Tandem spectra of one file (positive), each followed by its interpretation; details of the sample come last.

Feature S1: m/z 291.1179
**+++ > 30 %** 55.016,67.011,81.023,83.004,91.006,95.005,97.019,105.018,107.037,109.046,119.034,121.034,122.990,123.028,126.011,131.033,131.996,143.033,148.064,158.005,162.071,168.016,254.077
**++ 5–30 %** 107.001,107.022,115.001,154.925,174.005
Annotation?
Small ions: 115.001 C4H3O4+, 105.018 C3H5O4+. It comes off at 80 s.

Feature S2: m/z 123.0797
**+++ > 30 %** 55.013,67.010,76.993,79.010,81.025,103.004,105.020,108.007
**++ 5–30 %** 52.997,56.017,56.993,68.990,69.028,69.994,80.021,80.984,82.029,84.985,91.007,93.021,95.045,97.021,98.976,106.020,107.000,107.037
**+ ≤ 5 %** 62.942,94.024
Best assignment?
Ion formula probably C8H11O+. A better scan would help confirm this. Much of the strong signal is not assigned to this ion. It comes off at 82 s.

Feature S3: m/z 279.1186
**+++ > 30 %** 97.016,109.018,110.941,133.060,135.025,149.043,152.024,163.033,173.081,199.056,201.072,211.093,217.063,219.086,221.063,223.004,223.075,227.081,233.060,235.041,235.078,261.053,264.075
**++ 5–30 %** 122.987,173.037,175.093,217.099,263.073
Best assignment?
Precursor loses C6H6 to 201.072, C6H10O4 to 133.060. It comes off at 83 s.

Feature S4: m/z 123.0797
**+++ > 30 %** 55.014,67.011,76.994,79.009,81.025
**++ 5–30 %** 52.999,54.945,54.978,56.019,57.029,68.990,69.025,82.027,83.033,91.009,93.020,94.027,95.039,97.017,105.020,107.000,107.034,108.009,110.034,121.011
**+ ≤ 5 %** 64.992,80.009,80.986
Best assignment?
Ion formula probably C8H11O+. A better scan would help confirm this. Much of the strong signal is not assigned to this ion. It comes off at 83 s.

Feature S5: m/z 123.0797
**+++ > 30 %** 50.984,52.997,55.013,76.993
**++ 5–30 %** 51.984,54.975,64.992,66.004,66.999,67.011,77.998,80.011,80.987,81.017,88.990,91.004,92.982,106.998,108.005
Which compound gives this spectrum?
Ion formula probably C8H11O+. A better scan would help confirm this. Much of the strong signal is not assigned to this ion. It comes off at 85 s.

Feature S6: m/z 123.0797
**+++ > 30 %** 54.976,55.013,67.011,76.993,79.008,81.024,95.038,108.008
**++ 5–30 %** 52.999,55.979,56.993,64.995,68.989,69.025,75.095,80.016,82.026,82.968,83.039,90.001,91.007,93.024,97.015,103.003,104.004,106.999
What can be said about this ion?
Ion formula probably C8H11O+. A better scan would help confirm this. Much of the strong signal is not assigned to this ion. It comes off at 86 s.

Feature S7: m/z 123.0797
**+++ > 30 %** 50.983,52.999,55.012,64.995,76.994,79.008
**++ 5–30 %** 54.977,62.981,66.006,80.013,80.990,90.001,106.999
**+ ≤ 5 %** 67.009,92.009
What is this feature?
Ion formula probably C8H11O+. A better scan would help confirm this. Much of the strong signal is not assigned to this ion. It comes off at 86 s.

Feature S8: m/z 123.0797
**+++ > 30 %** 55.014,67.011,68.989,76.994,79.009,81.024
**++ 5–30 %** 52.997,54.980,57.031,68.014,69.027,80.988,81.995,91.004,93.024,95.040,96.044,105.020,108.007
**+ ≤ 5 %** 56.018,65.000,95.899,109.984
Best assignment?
Ion formula probably C8H11O+. A better scan would help confirm this. Much of the strong signal is not assigned to this ion. It comes off at 88 s.

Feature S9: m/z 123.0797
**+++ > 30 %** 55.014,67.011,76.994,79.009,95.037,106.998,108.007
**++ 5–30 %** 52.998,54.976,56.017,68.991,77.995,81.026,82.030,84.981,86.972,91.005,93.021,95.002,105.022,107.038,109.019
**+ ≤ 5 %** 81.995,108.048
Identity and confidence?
Ion formula probably C8H11O+. A better scan would help confirm this. Much of the strong signal is not assigned to this ion. It comes off at 90 s.

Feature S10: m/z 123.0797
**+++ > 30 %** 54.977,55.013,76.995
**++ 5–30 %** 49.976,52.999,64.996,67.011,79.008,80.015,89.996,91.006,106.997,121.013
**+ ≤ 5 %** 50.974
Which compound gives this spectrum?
Ion formula probably C8H11O+. A better scan would help confirm this. Much of the strong signal is not assigned to this ion. It comes off at 90 s.

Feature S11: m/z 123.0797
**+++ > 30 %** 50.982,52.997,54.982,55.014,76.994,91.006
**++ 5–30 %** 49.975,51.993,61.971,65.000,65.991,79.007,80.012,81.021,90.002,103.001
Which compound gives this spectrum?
Ion formula probably C8H11O+. A better scan would help confirm this. Much of the strong signal is not assigned to this ion. It comes off at 92 s.

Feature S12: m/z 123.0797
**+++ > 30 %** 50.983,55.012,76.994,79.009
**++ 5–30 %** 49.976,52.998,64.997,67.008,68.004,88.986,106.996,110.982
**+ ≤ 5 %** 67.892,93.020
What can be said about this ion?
Ion formula probably C8H11O+. A better scan would help confirm this. Much of the strong signal is not assigned to this ion. It comes off at 93 s.

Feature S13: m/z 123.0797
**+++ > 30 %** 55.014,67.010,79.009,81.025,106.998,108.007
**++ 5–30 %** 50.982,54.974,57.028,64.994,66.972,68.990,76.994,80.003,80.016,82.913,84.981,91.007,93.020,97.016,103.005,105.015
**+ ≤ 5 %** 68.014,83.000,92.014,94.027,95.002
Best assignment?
Ion formula probably C8H11O+. A better scan would help confirm this. Much of the strong signal is not assigned to this ion. It comes off at 95 s.

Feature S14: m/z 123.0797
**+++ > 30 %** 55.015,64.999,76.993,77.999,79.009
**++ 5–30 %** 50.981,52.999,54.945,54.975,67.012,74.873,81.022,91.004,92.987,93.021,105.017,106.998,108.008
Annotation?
Ion formula probably C8H11O+. A better scan would help confirm this. Much of the strong signal is not assigned to this ion. It comes off at 95 s.

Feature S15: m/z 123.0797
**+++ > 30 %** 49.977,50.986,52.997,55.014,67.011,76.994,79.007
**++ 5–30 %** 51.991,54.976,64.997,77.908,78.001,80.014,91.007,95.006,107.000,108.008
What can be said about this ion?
Ion formula probably C8H11O+. A better scan would help confirm this. Much of the strong signal is not assigned to this ion. It comes off at 97 s.

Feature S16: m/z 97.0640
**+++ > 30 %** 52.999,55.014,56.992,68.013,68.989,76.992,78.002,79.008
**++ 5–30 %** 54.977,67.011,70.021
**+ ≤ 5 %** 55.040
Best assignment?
Ion formula probably C6H9O+. Possibly formed in the source. Much of the strong signal is not assigned to this ion. It comes off at 97 s.

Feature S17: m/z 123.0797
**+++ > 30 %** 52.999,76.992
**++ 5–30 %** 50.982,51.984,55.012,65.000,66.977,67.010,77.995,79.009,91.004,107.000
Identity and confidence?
Ion formula probably C8H11O+. A better scan would help confirm this. Much of the strong signal is not assigned to this ion. It comes off at 98 s.

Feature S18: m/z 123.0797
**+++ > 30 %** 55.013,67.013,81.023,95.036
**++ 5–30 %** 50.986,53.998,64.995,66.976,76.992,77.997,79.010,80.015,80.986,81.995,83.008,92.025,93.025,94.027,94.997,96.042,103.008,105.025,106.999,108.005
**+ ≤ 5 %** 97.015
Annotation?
Ion formula probably C8H11O+. A better scan would help confirm this. It comes off at 100 s.

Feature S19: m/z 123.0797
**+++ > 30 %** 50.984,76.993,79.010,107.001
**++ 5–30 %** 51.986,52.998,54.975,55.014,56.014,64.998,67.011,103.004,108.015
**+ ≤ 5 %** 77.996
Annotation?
Ion formula probably C8H11O+. A better scan would help confirm this. Much of the strong signal is not assigned to this ion. It comes off at 100 s.

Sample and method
Sample origin: Antarctic bacteria
MS platform: Agilent QTOF
Preparation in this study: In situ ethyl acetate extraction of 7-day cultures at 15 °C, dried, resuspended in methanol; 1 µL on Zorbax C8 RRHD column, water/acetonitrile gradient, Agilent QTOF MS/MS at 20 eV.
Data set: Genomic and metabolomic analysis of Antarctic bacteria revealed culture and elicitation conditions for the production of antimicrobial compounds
